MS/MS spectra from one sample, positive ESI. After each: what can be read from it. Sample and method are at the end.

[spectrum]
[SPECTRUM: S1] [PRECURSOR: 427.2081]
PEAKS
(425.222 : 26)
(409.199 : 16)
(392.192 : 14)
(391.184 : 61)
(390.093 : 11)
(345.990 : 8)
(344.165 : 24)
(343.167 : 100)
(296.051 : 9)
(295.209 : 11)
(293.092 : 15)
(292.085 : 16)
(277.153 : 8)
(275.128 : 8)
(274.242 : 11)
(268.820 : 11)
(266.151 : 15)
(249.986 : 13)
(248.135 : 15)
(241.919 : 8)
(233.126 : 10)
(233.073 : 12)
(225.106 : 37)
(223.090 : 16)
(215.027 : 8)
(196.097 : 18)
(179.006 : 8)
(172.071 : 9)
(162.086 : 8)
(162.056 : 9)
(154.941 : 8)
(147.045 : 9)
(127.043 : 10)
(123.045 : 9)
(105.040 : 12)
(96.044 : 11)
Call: Tentative composition C21H27N6O4+. Eluted at 1.6 min.

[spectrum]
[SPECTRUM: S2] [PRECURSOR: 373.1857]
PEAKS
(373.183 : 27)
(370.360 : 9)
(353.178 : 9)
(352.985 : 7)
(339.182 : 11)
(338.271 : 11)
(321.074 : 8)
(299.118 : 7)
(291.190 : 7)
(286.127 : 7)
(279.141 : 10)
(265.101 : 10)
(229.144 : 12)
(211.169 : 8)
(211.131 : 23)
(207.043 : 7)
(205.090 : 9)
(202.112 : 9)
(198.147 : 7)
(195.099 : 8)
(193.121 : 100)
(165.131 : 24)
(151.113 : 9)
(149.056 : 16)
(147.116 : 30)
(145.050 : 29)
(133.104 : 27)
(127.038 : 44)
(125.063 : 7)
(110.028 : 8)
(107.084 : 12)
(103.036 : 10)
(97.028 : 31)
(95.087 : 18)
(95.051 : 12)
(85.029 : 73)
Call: Likely formula C18H28O8 ([M+H]+, ion C18H29O8+). Eluted at 3.6 min.

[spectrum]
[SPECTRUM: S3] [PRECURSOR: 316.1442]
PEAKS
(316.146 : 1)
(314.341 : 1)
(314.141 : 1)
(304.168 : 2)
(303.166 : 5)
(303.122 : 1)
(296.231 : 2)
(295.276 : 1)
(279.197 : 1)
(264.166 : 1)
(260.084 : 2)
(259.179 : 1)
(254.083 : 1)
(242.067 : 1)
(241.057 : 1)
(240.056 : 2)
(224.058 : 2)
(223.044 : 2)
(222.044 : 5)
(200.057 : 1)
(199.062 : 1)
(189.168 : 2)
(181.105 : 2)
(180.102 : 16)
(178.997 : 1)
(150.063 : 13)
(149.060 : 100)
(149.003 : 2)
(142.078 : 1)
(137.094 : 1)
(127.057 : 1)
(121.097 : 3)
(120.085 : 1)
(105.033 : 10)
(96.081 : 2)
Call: No formula scored well. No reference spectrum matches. Eluted at 4.7 min.

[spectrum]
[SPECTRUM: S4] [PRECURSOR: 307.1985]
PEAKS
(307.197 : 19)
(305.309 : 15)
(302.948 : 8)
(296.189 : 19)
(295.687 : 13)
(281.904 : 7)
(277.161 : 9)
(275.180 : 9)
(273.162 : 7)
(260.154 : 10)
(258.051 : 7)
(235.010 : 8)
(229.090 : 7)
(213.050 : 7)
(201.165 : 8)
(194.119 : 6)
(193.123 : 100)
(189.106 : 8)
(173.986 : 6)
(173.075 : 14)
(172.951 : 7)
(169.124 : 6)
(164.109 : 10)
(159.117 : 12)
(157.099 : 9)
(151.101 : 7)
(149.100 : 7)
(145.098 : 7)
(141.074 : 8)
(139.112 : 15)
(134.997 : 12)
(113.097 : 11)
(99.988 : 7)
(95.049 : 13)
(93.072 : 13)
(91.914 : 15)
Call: Low-mass fragments fit 113.097 C7H13O+, 95.049 C6H7O+. No formula scored well. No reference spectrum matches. Eluted at 5.6 min.

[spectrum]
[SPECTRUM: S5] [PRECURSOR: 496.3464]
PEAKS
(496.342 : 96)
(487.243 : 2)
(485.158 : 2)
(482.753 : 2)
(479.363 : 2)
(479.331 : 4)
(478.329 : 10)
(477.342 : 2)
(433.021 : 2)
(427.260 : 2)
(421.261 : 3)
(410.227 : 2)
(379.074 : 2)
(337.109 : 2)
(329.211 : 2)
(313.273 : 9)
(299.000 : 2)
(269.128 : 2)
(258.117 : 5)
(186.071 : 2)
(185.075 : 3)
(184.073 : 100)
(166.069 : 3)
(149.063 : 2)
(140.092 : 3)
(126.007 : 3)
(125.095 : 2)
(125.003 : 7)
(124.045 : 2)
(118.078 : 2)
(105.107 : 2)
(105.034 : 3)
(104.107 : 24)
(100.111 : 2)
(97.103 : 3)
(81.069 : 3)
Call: Low-mass fragments fit 104.107 C5H14NO+. Often a marker: 104.107 (choline); isomers are possible. Formula candidates: C28H50NO4S+ (score 0.20, explains 54%). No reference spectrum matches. Eluted at 5.7 min.

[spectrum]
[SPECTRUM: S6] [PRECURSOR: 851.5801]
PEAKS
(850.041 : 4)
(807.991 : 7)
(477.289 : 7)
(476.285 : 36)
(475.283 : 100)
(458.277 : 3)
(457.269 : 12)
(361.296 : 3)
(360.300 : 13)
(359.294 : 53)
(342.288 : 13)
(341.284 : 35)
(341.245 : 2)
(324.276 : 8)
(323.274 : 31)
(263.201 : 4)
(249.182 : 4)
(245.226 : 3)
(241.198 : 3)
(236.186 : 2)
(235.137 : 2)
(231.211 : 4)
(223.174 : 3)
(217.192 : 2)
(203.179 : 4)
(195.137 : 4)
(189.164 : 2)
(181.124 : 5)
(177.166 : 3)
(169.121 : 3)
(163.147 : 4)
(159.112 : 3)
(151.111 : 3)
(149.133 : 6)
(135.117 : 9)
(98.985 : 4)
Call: Low-mass fragments fit 149.133 C11H17+, 135.117 C10H15+. No formula scored well. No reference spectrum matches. Eluted at 6.1 min.

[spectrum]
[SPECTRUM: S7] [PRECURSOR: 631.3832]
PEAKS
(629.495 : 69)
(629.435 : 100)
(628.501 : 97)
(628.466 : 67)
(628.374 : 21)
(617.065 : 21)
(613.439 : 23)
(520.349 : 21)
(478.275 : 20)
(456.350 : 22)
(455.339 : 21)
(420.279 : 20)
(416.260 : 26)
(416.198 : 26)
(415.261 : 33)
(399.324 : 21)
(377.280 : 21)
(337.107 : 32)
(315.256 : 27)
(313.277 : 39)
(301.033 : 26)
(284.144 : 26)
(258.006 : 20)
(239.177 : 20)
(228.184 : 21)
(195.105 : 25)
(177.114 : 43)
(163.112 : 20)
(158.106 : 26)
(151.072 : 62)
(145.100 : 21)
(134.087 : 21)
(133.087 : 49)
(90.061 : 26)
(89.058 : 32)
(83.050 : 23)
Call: Low-mass fragments fit 163.112 C11H15O+. No formula scored well. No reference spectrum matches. Eluted at 7.1 min.

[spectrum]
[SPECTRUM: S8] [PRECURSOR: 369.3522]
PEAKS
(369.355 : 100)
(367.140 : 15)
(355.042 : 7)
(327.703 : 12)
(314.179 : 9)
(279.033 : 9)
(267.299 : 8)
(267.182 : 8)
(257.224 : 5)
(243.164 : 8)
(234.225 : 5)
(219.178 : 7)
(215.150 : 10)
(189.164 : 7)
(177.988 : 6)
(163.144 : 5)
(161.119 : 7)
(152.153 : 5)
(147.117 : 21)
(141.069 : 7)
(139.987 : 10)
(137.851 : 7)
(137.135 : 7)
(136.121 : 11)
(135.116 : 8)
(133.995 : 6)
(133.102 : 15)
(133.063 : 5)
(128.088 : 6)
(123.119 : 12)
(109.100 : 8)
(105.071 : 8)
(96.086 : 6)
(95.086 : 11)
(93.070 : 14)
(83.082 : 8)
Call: Low-mass fragments fit 163.144 C7H19N2O2+, 147.117 C11H15+, 133.102 C10H13+, 95.086 C7H11+, 93.070 C7H9+. No formula scored well. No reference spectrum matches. Eluted at 7.8 min.

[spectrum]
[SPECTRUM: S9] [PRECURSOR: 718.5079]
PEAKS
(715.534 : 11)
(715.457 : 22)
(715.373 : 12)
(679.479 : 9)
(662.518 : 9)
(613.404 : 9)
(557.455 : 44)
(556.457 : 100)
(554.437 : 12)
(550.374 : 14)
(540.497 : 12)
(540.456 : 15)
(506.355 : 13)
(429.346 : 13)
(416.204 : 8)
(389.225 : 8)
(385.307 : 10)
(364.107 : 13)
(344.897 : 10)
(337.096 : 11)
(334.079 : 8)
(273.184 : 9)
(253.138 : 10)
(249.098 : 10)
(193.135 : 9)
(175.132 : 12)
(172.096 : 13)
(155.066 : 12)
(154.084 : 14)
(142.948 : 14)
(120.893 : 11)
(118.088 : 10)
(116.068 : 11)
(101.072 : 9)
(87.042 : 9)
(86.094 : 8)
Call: Losses from the precursor: C6H10O5 to 556.457. No formula scored well. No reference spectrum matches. Eluted at 7.9 min.

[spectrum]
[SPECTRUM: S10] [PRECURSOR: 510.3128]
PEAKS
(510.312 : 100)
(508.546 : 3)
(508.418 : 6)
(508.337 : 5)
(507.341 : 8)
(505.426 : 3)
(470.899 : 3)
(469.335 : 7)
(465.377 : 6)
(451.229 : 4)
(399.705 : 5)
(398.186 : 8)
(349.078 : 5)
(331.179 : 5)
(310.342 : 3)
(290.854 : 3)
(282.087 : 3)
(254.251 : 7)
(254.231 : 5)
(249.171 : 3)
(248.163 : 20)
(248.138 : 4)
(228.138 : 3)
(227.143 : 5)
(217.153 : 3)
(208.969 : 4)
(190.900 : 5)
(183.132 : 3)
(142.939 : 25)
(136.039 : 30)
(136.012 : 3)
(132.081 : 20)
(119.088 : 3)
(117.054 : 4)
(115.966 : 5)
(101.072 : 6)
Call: Likely formula C33H39N3O2 ([M+H]+, ion C33H40N3O2+). Eluted at 9.8 min.

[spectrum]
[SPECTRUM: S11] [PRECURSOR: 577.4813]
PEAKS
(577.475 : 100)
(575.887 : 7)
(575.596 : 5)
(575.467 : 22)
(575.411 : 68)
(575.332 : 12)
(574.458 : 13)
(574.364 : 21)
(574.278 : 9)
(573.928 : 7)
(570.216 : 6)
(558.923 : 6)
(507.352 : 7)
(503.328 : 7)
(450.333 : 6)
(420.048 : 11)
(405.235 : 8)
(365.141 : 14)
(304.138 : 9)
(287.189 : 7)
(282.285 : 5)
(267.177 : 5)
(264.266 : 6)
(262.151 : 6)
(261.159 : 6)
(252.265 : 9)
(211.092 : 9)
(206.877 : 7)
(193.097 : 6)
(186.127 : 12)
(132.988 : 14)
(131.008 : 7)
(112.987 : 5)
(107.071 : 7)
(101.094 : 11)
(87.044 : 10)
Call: Low-mass fragments fit 107.071 C4H11O3+, 87.044 C4H7O2+. No formula scored well. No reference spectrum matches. Eluted at 10.1 min.

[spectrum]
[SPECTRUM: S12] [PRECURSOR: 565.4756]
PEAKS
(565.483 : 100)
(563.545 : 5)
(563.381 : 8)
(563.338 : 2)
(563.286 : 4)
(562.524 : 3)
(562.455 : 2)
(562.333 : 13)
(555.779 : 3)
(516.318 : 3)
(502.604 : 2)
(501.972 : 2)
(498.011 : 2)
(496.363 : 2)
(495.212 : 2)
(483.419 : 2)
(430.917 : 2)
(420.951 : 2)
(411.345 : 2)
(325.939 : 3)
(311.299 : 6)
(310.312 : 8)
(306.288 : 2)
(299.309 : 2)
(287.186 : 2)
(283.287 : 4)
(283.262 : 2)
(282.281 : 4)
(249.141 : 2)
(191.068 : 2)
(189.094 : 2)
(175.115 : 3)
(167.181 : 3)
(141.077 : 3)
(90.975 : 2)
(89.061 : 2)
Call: Low-mass fragments fit 141.077 C5H9N4O+, 89.061 C4H9O2+. No formula scored well. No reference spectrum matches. Eluted at 10.4 min.

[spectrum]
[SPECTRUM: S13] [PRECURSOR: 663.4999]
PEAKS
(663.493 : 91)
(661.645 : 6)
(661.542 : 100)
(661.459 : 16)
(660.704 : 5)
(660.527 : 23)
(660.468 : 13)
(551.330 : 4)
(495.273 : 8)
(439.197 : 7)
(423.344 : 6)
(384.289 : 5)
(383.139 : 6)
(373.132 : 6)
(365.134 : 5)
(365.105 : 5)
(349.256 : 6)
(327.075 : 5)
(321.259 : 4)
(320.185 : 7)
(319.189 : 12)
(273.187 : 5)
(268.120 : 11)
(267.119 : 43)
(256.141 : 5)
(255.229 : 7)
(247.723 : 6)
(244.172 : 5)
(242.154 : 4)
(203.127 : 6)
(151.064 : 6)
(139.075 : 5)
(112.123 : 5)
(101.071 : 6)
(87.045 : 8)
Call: Low-mass fragments fit 101.071 C4H9N2O+, 87.045 C4H7O2+. No formula scored well. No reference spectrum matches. Eluted at 10.4 min.

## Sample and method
Sample origin: Homo sapiens
MS platform: maXis
Study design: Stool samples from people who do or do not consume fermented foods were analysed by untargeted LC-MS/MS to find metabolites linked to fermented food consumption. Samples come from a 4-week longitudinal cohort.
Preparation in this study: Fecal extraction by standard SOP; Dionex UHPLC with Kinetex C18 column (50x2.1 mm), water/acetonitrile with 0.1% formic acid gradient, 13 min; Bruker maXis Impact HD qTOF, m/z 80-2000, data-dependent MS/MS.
Sample metadata: material: feces
Project: Danone fermentation study
Accession: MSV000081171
